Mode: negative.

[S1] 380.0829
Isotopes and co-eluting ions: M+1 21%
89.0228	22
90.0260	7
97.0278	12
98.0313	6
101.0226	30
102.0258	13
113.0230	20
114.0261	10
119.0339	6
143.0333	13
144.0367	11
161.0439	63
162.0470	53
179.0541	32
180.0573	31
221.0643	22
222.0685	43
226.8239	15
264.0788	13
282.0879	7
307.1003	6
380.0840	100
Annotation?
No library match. No formula scored well. Retention time: 55 s. Energy setting: 25.

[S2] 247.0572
89.0227	8
101.0227	23 C4H5O3- (loss of C3H11ClO4)
111.0797	2
113.0226	2
119.0331	29 C4H7O4- (loss of C3H9ClO3)
131.0333	1
149.0437	2
173.0549	1
173.0800	5
187.0398	1
193.0706	1
209.0646	9
211.0804	100 C7H15O7- (loss of HCl)
Identity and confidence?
Tentatively Perseitol, OCC(O)C(O)C(O)C(O)C(O)CO (C7H16O7, [M+Cl]-). Estimated probability 0.61. Retention time: 59 s. Energy setting: 25.
Structure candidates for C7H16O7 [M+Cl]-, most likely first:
- Perseitol, OCC(O)C(O)C(O)C(O)C(O)CO (61%)
- other (39%)

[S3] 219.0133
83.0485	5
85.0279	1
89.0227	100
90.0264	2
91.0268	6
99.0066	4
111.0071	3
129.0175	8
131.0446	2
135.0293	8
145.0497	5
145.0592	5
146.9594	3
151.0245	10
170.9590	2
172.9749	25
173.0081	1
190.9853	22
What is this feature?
Tentative composition C7H7O8-. This spectrum alone may not be enough to confirm it. Some main peaks are unassigned, so the spectrum may be mixed. The spectrum may be mixed. Retention time: 67 s. Energy setting: 25.

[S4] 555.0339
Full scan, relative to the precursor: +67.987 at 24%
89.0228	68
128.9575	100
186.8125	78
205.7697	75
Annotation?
Reads as inorganic or metal-containing ion. Estimated probability 0.65. Retention time: 67 s. Energy setting: 25.

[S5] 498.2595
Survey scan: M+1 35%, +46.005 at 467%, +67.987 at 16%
89.0228	6 C3H5O3-
110.9392	7
190.9026	6
257.2255	13 C19H29-
301.2149	100 C20H29O2- (loss of C5H12NO5P)
368.6678	6
Which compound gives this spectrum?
Probably LPE 20:5, C25H42NO7P, as [M-H]-. Estimated probability 0.72. Retention time: 91 s. Energy setting: 25.

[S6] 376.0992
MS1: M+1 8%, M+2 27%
112.0384	10
128.0435	6
142.0493	12 C6H8NO3-
149.0440	10 C5H9O5-
220.0804	6 C8H14NO6- (loss of C4H9ClO4)
226.9838	14
250.0917	12 C9H16NO7- (loss of C3H7ClO3)
256.0565	13 C8H15ClNO6- (loss of C4H8O4)
340.1234	20 C12H22NO10- (loss of HCl)
376.0988	100 C12H23ClNO10- (precursor)
Identity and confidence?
Tentative composition C12H23ClNO10-. Another ion of the same compound would help confirm this. Estimated probability 0.78. Retention time: 115 s. Energy setting: 25.

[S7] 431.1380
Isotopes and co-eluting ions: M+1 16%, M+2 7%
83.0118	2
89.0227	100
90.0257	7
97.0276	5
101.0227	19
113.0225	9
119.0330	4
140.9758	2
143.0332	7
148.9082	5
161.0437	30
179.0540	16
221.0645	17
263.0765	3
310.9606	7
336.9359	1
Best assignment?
Tentative composition C15H27O14-. Some main peaks are unassigned, so the spectrum may be mixed. Retention time: 116 s. Energy setting: 25.

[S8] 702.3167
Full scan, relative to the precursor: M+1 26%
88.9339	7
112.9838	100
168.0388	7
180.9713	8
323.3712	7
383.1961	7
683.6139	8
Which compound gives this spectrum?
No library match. No formula scored well. Retention time: 132 s. Energy setting: 25.

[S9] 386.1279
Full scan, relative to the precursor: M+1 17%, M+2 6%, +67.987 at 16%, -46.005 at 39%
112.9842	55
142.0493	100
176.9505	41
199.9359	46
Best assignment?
Tentative composition C13H24NO12-. Some main peaks are unassigned, so the spectrum may be mixed. Retention time: 183 s. Energy setting: 25.

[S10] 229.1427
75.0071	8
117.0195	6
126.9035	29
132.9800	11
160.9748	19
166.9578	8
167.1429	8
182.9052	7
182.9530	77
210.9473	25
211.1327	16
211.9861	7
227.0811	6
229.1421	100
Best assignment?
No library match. No formula scored well. The spectrum may be mixed. Retention time: 247 s. Energy setting: 25.

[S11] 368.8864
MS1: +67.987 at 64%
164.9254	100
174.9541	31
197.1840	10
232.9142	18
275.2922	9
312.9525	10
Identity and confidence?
Reads as inorganic or metal-containing ion. Estimated probability 0.80. Retention time: 295 s. Energy setting: 25.

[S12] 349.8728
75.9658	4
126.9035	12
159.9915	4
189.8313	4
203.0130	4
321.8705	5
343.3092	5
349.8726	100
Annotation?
Reads as inorganic or metal-containing ion. Estimated probability 0.65. Retention time: 301 s. Energy setting: 25.

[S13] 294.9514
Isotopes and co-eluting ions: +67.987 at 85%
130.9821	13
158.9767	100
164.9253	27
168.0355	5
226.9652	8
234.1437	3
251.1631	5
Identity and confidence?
Reads as inorganic or metal-containing ion. Estimated probability 0.80. Retention time: 371 s. Energy setting: 25.

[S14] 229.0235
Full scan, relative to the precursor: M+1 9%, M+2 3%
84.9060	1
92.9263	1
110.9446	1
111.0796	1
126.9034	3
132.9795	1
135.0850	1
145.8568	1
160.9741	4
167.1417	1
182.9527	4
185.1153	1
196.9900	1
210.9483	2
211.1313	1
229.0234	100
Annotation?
Reads as inorganic or metal-containing ion. Estimated probability 0.80. Retention time: 428 s. Energy setting: 25.

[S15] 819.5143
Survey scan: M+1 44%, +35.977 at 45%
112.9842	5
155.9637	5
229.1965	6
231.9524	6
281.2151	5
281.2466	100 C18H33O2-
281.2791	7
283.2427	19
285.1682	5 C15H25O5-
317.3055	5
327.2288	47 C15H36O5P-
819.5082	29 C46H76O10P- (precursor)
Best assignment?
Likely formula C46H77O10P ([M-H]-, ion C46H76O10P-). Likely class: Glycerophospholipids. This scan alone may not settle the call. Estimated probability 0.93. Retention time: 430 s. Energy setting: 25.

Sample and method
Organism: Mus musculus
Acquired on: Thermo Q Exactive Plus Orbitrap
Sample metadata: time: 16 weeks; method: negative mode, reversed phase C18; genotype: wild type; treatment: normal diet; material: liver; chromatography: Reversed phase; ACQUITY UPLC CSH C18 (100 x 2.1mm,1.7um)
Title: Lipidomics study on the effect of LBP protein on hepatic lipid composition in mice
